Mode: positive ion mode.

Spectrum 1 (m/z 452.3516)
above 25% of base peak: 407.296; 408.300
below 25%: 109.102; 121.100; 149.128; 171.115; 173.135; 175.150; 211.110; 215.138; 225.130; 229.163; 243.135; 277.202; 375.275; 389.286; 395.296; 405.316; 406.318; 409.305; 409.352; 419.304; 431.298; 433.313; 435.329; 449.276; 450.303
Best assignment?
Candidate ion formulas, none certain: C30H46NO2+, score 0.52. If C30H46NO2+: fragments: 407.296 C28H39O2+, 405.316 C29H41O+. Elutes at 539 s.

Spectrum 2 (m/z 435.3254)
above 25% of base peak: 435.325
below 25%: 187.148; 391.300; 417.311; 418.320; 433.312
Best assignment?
Tentative composition C30H43O2+. Confidence 0.84. Elutes at 576 s.
Peaks: 435.325 = C30H43O2+ precursor | 418.320 = C30H42O+• | 391.300 = C28H39O+ loss of C2H4O | 187.148 = C14H19+

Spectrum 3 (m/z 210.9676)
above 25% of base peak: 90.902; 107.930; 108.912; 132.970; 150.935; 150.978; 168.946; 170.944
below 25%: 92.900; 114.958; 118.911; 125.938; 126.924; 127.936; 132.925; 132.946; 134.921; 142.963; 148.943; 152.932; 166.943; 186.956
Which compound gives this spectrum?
Reads as inorganic or metal-containing ion. Confidence 0.80. Elutes at 802 s.

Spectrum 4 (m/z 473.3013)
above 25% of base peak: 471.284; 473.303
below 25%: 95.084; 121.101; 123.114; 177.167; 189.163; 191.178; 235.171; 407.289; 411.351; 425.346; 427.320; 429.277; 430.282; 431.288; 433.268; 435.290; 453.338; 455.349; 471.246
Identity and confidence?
Mass differences fit C2H2O to 431.288. By mass alone: 121.101 C9H13+. Elutes at 534 s.

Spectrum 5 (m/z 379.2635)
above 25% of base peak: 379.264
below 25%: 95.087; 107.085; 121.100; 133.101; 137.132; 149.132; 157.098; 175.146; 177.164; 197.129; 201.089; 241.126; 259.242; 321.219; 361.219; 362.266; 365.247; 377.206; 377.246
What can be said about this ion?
Tentative composition C26H35O2+. Elutes at 497 s.

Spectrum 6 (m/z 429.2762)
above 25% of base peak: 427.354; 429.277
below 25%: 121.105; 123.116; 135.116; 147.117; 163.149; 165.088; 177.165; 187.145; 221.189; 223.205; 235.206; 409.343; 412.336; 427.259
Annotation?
Composition C28H38NaO2+; not identified further. This ion alone may not settle the call. Elutes at 541 s.

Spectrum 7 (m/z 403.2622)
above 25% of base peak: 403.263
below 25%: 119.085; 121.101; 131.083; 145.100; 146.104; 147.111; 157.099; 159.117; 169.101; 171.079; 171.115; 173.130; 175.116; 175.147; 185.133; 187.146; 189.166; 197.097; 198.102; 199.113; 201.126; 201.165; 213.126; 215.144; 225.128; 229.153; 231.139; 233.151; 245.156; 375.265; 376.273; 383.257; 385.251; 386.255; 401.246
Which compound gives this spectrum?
Tentative composition C28H35O2+. Elutes at 500 s.

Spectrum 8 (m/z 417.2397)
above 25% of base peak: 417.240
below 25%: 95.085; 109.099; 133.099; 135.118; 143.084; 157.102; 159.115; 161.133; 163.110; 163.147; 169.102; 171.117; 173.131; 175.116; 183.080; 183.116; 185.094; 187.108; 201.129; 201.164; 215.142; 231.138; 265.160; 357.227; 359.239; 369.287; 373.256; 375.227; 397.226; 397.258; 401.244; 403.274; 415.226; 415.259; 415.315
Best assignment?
Tentative composition C26H34NaO3+. This ion alone may not settle the call. Elutes at 489 s.

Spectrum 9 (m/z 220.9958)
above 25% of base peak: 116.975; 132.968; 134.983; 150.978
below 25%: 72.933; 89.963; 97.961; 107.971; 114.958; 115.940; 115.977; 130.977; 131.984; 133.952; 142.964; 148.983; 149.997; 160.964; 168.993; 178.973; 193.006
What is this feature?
Reads as inorganic or metal-containing ion. Confidence 0.80. Elutes at 801 s.

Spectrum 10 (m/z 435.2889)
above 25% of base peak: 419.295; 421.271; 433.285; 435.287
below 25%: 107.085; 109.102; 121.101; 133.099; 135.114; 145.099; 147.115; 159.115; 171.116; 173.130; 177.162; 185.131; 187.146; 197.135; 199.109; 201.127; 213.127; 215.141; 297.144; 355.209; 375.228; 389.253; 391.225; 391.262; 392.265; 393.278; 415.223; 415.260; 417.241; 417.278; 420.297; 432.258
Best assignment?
Mass differences fit H2O to 417.278, C2H2O to 393.278. By mass alone: 171.116 C13H15+, 121.101 C9H13+, 107.085 C8H11+. Elutes at 484 s.

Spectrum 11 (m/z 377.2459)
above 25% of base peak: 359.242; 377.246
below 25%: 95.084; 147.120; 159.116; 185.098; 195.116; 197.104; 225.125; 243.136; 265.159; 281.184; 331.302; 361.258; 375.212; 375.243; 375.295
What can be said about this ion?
Tentative composition C24H34NaO2+. This ion alone may not settle the call. Elutes at 500 s.

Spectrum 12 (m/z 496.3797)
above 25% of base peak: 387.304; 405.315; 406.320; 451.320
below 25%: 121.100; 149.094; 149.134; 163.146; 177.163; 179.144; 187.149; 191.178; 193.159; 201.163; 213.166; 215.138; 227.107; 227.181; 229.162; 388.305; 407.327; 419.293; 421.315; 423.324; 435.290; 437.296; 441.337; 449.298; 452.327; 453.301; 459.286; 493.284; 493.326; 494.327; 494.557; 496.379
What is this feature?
Tentative composition C32H50NO3+. Confidence 0.83. Elutes at 525 s.
Peaks: 496.379 = C32H50NO3+ precursor | 451.320 = C30H43O3+ loss of C2H7N | 441.337 = C29H45O3+ loss of C3H5N | 423.324 = C29H43O2+ loss of C3H7NO | 419.293 = C29H39O2+ loss of C3H11NO | 405.315 = C29H41O+ loss of C3H9NO2 | 387.304 = C29H39+ loss of C3H11NO3 | 227.107 = C15H15O2+ | 201.163 = C15H21+ | 193.159 = C13H21O+ | 179.144 = C12H19O+ | 177.163 = C13H21+

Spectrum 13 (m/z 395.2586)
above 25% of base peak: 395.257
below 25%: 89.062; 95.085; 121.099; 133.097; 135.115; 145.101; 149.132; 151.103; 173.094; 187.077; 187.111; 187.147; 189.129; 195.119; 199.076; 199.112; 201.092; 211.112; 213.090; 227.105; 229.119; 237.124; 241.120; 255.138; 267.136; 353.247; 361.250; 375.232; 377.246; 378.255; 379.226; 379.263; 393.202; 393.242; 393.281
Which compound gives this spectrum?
Tentative composition C26H35O3+. Confidence 0.84. Elutes at 489 s.
Peaks: 395.257 = C26H35O3+ precursor | 379.226 = C25H31O3+ loss of CH4 | 378.255 = C26H34O2+• | 377.246 = C26H33O2+ loss of H2O | 353.247 = C24H33O2+ loss of C2H2O | 267.136 = C18H19O2+ loss of C8H16O | 255.138 = C17H19O2+ loss of C9H16O | 213.090 = C14H13O2+ loss of C12H22O | 211.112 = C15H15O+ loss of C11H20O2 | 201.092 = C13H13O2+ loss of C13H22O | 199.112 = C14H15O+ loss of C12H20O2 | 199.076 = C13H11O2+ loss of C13H24O | 187.147 = C14H19+ | 187.111 = C13H15O+ | 149.132 = C11H17+ | 145.101 = C11H13+ | 95.085 = C7H11+

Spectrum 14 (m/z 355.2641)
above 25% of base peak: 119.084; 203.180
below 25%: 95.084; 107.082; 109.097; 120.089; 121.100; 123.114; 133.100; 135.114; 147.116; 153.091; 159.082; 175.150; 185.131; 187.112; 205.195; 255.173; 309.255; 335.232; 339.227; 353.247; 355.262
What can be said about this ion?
Tentative composition C24H35O2+. Confidence 0.73. Elutes at 500 s.
Peaks: 355.262 = C24H35O2+ precursor | 255.173 = C18H23O+ loss of C6H12O | 205.195 = C15H25+ loss of C9H10O2 | 203.180 = C15H23+ loss of C9H12O2 | 187.112 = C13H15O+ loss of C11H20O | 185.131 = C14H17+ loss of C10H18O2 | 153.091 = C9H13O2+ | 147.116 = C11H15+ | 133.100 = C10H13+ | 119.084 = C9H11+

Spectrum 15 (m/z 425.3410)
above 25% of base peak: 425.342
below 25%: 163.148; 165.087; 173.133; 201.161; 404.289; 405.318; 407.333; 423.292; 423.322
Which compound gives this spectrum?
Tentative composition C29H45O2+. Elutes at 562 s.

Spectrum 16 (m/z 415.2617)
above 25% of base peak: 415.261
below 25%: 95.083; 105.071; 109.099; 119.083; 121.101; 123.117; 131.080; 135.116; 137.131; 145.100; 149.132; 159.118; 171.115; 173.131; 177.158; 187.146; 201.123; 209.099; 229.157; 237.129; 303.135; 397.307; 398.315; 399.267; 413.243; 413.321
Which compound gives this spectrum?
Tentative composition C29H35O2+. Possibly formed in the source. Elutes at 517 s.

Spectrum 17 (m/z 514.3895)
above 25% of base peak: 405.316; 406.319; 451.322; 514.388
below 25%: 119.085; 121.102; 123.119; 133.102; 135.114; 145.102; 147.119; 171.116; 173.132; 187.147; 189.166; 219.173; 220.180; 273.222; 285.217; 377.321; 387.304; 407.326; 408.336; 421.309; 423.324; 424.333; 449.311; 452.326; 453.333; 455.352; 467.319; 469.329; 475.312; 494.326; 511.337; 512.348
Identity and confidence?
Tentative composition C32H52NO4+. Confidence 0.67. Elutes at 502 s.
Peaks: 514.388 = C32H52NO4+ precursor | 469.329 = C30H45O4+ loss of C2H7N | 452.326 = C30H44O3+• | 451.322 = C30H43O3+ loss of C2H9NO | 423.324 = C29H43O2+ loss of C3H9NO2 | 405.316 = C29H41O+ loss of C3H11NO3 | 387.304 = C29H39+ loss of C3H13NO4 | 219.173 = C15H23O+ | 173.132 = C13H17+ | 171.116 = C13H15+ | 145.102 = C11H13+ | 133.102 = C10H13+ | 119.085 = C9H11+

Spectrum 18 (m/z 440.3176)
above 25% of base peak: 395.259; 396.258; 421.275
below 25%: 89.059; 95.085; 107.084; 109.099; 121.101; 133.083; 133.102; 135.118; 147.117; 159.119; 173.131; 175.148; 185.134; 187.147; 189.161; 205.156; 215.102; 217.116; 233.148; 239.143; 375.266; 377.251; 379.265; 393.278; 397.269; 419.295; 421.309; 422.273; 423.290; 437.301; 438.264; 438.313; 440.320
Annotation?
Mass differences fit C2H7N to 395.259. By mass alone: 147.117 C11H15+, 135.118 C10H15+, 133.102 C10H13+, 121.101 C9H13+, 95.085 C7H11+, 89.059 C4H9O2+. Elutes at 490 s.

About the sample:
Source given for the study: food metagenome
Mass spectrometer: maXis
Preparation in this study: Standard ethanol extraction; C18 reversed-phase UHPLC on a Bruker maXis Impact, positive-mode LC-MS/MS.
Extract: ethanol
Method: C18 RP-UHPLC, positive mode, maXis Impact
Material: black soil amendment
Study: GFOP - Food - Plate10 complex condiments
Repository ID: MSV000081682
